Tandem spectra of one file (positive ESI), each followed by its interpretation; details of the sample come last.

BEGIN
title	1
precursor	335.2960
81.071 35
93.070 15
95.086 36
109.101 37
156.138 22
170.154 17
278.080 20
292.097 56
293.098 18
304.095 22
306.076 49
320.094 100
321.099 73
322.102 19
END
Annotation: By mass alone: 109.101 C8H13+, 95.086 C7H11+, 93.070 C7H9+. Formula: undetermined. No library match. Retention 7.5 min.

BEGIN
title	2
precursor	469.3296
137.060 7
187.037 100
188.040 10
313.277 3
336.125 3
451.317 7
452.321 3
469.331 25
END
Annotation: Formula: undetermined. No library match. Retention 7.7 min.

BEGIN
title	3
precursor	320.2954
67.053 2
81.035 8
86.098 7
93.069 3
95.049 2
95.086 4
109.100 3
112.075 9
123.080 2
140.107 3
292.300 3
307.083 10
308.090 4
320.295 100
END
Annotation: Ion formula probably C21H38NO+. Retention 7.4 min.

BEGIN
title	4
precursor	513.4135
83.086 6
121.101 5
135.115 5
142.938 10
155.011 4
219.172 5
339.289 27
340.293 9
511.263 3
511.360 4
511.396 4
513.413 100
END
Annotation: By mass alone: 121.101 C9H13+, 83.086 C6H11+. Formula: undetermined. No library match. Retention 8.1 min.

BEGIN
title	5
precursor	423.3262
81.071 11 = C6H9+
95.086 7 = C7H11+
109.100 6
121.103 8
149.096 11 = C10H13O+
149.132 6 = C11H17+
164.083 12 = C10H12O2+•
165.091 100 = C10H13O2+
166.096 14
177.091 7 = C11H13O2+
189.088 8
203.107 10 = C13H15O2+
205.122 20
421.229 11
END
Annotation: Ion formula probably C29H43O2+. Likely class: Prenol lipids. Confidence 0.69. Retention 8.3 min.
Structure candidates, most likely first: Vatiquinone, CC(C)=CCCC(C)=CCCC(C)=CCCC(C)(O)CCC1=C(C)C(=O)C(C)=C(C)C1=O as [M+H-H2O]+ 0.07; CC(C=CC1C(C)CCCC1(C)C)=CC=CC1(C)CCc2c(C)c(O)c(C)c(C)c2O1 as [M+H]+ 0.06; CC(C)=CCCC(C)=CCCC(C)=CC=CC1(C)CCc2c(C)c(O)c(C)c(C)c2O1 as [M+H]+ (in silico) 0.04; not listed 0.83

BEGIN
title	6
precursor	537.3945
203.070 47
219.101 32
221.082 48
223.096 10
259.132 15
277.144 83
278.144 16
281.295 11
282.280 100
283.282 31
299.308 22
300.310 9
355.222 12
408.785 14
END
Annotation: Ion formula probably C35H53O4+. Retention 9.0 min.

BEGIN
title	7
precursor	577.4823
95.086 28 = C7H11+
109.102 19 = C8H13+
121.102 22
133.101 23 = C10H13+
135.117 22 = C10H15+
147.117 27 = C11H15+
149.132 25 = C11H17+
161.134 16 = C12H17+
165.127 32 = C11H17O+
249.221 21
265.252 38
277.217 100 = C18H29O2+
278.217 21
295.224 40
END
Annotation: Ion formula probably C36H65O5+. Confidence 0.63. Retention 8.0 min.

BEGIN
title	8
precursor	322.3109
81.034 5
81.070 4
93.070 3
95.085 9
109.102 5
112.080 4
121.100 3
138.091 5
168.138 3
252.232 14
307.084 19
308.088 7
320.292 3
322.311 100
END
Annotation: Ion formula probably C21H40NO+. Retention 7.3 min.

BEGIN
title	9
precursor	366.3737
74.097 5 = C4H12N+
83.086 6 = C6H11+
100.076 4 = C5H10NO+
135.117 5 = C10H15+
142.123 9 = C8H16NO+
156.138 10 = C9H18NO+
170.154 11 = C10H20NO+ loss of C14H28
184.169 7 = C11H22NO+ loss of C13H26
198.184 5
212.201 4 = C13H26NO+ loss of C11H22
226.217 6 = C14H28NO+ loss of C10H20
268.264 5 = C17H34NO+ loss of C7H14
364.350 6
366.373 100 = C24H48NO+ (precursor)
END
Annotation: Likely formula C24H47NO ([M+H]+, ion C24H48NO+). Likely class: Fatty Acyls. Confidence 0.97. Retention 8.1 min.
Structure candidates for C24H47NO [M+H]+, most likely first: N-pentylnonadec-9-enamide, CCCCCCCCCC=CCCCCCCCC(=O)NCCCCC 0.09; CCCCCCCCC=CCCCCCCCCCC(=O)NCCCC (in silico) 0.05; not listed 0.86

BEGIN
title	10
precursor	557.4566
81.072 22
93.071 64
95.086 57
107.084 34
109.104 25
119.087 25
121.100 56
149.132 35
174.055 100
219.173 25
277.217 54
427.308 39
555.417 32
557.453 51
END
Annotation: By mass alone: 95.086 C7H11+. Formula: undetermined. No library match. Retention 8.3 min.

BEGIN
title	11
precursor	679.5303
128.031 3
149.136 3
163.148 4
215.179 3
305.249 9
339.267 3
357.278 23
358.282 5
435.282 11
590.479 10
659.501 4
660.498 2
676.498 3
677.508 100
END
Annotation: Ion formula probably C44H71O5+. Retention 9.2 min.

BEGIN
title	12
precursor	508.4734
95.088 7
155.013 8
165.091 21 = C10H13O2+
205.120 15
224.238 26 = C15H30N+
225.239 10
236.237 100 = C16H30N+
237.241 28
245.048 35
246.055 6
254.249 18 = C16H32NO+
264.270 8
285.081 15
339.287 30
END
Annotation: Likely the lipid Cer 32:2;O2 (C32H61NO3, [M+H]+). Confidence 0.74. Retention 8.7 min.

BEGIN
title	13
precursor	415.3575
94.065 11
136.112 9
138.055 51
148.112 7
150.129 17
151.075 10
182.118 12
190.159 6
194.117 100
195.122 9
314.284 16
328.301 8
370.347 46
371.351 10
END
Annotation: By mass alone: 148.112 C10H14N+, 138.055 C7H8NO2+, 136.112 C9H14N+, 94.065 C6H8N+. Formula: undetermined. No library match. Retention 8.0 min.

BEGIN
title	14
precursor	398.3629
86.097 100 = C5H12N+
87.101 8
109.101 21 = C8H13+
116.972 10
132.103 32 = C6H14NO2+
133.103 15
135.116 8
161.136 9
173.106 14
175.112 12 = C12H15O+
213.165 11
272.133 7
379.318 9
383.330 15
END
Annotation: [M+H]+ of C24H47NO3; probably 4-methyl-2-(octadecanoylamino)pentanoic acid, CCCCCCCCCCCCCCCCCC(=O)NC(CC(C)C)C(=O)O or a near isomer. Likely class: Carboxylic acids and derivatives. Confidence 0.73. Retention 7.6 min.
Structure candidates for C24H47NO3 [M+H]+, most likely first: 4-methyl-2-(octadecanoylamino)pentanoic acid, CCCCCCCCCCCCCCCCCC(=O)NC(CC(C)C)C(=O)O 0.44; 2-(octadecanoylamino)hexanoic acid, CCCCCCCCCCCCCCCCCC(=O)NC(CCCC)C(=O)O 0.07; not listed 0.49

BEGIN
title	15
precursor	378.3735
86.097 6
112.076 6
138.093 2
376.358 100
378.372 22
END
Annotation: Composition C25H48NO+; not identified further. A better scan would help confirm this. Retention 8.5 min.

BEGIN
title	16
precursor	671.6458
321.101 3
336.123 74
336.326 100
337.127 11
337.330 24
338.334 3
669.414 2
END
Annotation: Composition C44H83N2O2+; not identified further. This ion alone may not settle the call. Retention 7.7 min.

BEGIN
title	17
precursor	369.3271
174.115 3
186.117 4
187.123 87 = C12H15N2+ loss of C13H26
188.126 12
199.125 4
200.130 5
213.140 4
354.303 11 = C24H38N2+•
355.306 3
369.327 100 = C25H41N2+ (precursor)
END
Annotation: Ion formula probably C25H41N2+. Confidence 0.80. Retention 9.1 min.

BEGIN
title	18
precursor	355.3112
173.109 2
174.117 3
186.114 8
187.123 72 = C12H15N2+ loss of C12H24
188.125 9
199.123 6 = C13H15N2+ loss of C11H24
200.129 4
213.138 4
279.161 2
340.285 8
341.293 2
355.311 100 = C24H39N2+ (precursor)
END
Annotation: Composition C24H39N2+; not identified further. A better scan would help confirm this. Confidence 0.91. Retention 8.8 min.

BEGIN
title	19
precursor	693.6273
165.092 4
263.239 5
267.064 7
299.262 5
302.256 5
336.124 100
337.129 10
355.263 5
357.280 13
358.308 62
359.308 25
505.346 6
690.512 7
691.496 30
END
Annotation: Composition C44H82N2NaO2+; not identified further. This ion alone may not settle the call. Retention 7.7 min.

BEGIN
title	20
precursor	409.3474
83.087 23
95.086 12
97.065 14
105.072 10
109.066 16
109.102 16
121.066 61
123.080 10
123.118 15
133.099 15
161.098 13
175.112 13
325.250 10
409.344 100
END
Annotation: By mass alone: 123.080 C8H11O+, 97.065 C6H9O+, 95.086 C7H11+. Formula: undetermined. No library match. Retention 9.2 min.

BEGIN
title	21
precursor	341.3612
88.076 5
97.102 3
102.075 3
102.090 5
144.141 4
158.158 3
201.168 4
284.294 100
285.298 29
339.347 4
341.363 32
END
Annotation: Likely formula C22H45NO ([M+H]+, ion C22H46NO+). What was isolated is the M+1 isotope of that ion. Confidence 0.93. Retention 8.1 min.

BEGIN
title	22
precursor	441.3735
95.087 17
107.084 14
121.100 10 = C9H13+
147.116 12 = C11H15+
149.096 14 = C10H13O+
149.132 17 = C11H17+
163.147 11
165.091 58 = C10H13O2+
175.151 13
203.107 13 = C13H15O2+
205.121 17
221.152 11
287.238 15 = C20H31O+ loss of C10H18O
441.371 100 = C30H49O2+ (precursor)
END
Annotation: Likely formula C30H48O2 ([M+H]+, ion C30H49O2+). Confidence 0.77. Retention 7.5 min.
Structure candidates for C30H48O2 [M+H]+, most likely first: 11-oxo-alpha-amyrin, CC1CCC2(C)CCC3(C)C(=CC(=O)C4C5(C)CCC(O)C(C)(C)C5CCC43C)C2C1C 0.21; 11-oxo-beta-amyrin, CC1(C)CCC2(C)CCC3(C)C(=CC(=O)C4C5(C)CCC(O)C(C)(C)C5CCC43C)C2C1 0.04; Betulinaldehyde, C=C(C)C1CCC2(C=O)CCC3(C)C(CCC4C5(C)CCC(O)C(C)(C)C5CCC43C)C12 0.03; not listed 0.72

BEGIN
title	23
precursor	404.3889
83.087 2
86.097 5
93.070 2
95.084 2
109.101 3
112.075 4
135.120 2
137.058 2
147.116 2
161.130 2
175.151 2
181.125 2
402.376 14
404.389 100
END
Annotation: Ion formula probably C27H50NO+. Retention 9.1 min.

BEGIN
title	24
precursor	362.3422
72.082 1 = C4H10N+
81.035 2 = C5H5O+
81.071 1 = C6H9+
95.049 1 = C6H7O+
95.085 2 = C7H11+
98.060 8 = C5H8NO+
109.101 1 = C8H13+
124.076 2 = C7H10NO+
152.107 2 = C9H14NO+
166.123 1 = C10H16NO+ loss of C14H28
308.331 1 = C21H42N+ loss of C3H2O
310.311 5 = C20H40NO+ loss of C4H4
334.346 1
362.342 100 = C24H44NO+ (precursor)
END
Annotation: Likely the lipid FA 20:2 amide of pyrrolidine (C24H43NO, [M+H]+). Confidence 0.77. Retention 8.5 min.

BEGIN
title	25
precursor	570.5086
142.937 10
219.174 27
262.254 92 = C18H32N+
263.251 24
272.259 18 = C16H34NO2+
280.264 74 = C18H34NO+
281.266 16
298.275 55 = C18H36NO2+
299.279 11
316.285 13 = C18H38NO3+
534.490 35 = C34H64NO3+ loss of 2 H2O
552.496 100
553.502 40
570.510 13 = C34H68NO5+ (precursor)
END
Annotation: Composition C34H68NO5+; not identified further. Confidence 1.00. Retention 8.6 min.

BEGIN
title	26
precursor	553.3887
93.070 7 = C7H9+
107.085 10 = C8H11+
121.100 9
123.117 9 = C9H15+
135.115 9
149.132 10 = C11H17+
203.071 8 = C12H11O3+
217.087 15 = C13H13O3+
221.082 11 = C12H13O4+
275.128 21 = C16H19O4+
293.139 100 = C16H21O5+
294.142 19
550.628 33
551.632 19
END
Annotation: [M+H]+ of C35H52O5; a weak lead is CC(C)=CCCC1(C)C(CC=C(C)C)CC2(CC=C(C)C)C(=O)C1(C(=O)C(C)C)C(=O)C1=C2OC(C(C)(C)O)C1 or something close to it. Likely class: Prenol lipids. Confidence 0.50. Retention 7.4 min.

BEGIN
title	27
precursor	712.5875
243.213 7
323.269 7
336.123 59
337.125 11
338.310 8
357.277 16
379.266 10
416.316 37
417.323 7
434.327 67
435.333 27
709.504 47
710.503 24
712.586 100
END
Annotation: Ion formula probably C45H78NO5+. Retention 7.5 min.

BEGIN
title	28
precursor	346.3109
69.070 2 = C5H9+
81.034 4 = C5H5O+
81.071 3 = C6H9+
84.081 2 = C5H10N+
86.097 5 = C5H12N+
95.086 4 = C7H11+
109.102 3 = C8H13+
112.076 15 = C6H10NO+
121.102 2 = C9H13+
135.118 2 = C10H15+
138.092 4 = C8H12NO+
166.123 3 = C10H16NO+ loss of C13H24
318.315 2 = C22H40N+ loss of CO
346.311 100 = C23H40NO+ (precursor)
END
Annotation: Likely formula C23H39NO ([M+H]+, ion C23H40NO+). Likely class: Piperidines. Confidence 0.93. Retention 7.6 min.

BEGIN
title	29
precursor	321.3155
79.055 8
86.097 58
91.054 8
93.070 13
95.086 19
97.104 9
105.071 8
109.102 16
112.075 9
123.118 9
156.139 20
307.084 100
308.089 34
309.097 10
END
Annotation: By mass alone: 93.070 C7H9+, 91.054 C7H7+, 86.097 C5H12N+, 79.055 C6H7+. Formula: undetermined. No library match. Retention 7.9 min.
